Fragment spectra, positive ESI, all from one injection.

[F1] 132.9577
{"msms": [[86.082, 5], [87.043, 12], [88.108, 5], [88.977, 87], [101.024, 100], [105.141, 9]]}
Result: Reads as inorganic or metal-containing ion. A better scan would help confirm this. Observed at 13.9 min.

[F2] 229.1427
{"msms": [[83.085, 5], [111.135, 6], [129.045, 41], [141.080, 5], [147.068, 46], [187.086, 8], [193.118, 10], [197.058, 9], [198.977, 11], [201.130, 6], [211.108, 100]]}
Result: Tentative composition C12H21O4+. A better scan would help confirm this. Much of the strong signal is not assigned to this ion. Observed at 13.9 min.

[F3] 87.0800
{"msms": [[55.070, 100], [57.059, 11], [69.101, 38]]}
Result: Composition C5H11O+; not identified further. A better scan would help confirm this. Much of the strong signal is not assigned to this ion. Observed at 13.9 min.

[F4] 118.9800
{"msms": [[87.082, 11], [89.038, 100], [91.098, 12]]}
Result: Reads as inorganic or metal-containing ion. A better scan would help confirm this. Observed at 13.9 min.

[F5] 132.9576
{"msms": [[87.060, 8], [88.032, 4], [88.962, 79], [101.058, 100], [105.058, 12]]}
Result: Reads as inorganic or metal-containing ion. A better scan would help confirm this. Observed at 13.9 min.

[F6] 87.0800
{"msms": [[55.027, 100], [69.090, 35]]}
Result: Composition C5H11O+; not identified further. A better scan would help confirm this. Much of the strong signal is not assigned to this ion. Observed at 13.9 min.

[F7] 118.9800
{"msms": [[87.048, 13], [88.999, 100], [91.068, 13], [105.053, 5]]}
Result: Reads as inorganic or metal-containing ion. A better scan would help confirm this. Observed at 13.9 min.

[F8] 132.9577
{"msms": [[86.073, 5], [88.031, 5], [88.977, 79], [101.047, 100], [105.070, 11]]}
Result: Reads as inorganic or metal-containing ion. A better scan would help confirm this. Observed at 13.9 min.

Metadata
Mass spectrometer: LTQ Orbitrap Velos (Thermo Scientific)
Study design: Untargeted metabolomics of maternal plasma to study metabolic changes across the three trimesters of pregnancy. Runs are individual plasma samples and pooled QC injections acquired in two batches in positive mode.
Run type: pooled QC
Data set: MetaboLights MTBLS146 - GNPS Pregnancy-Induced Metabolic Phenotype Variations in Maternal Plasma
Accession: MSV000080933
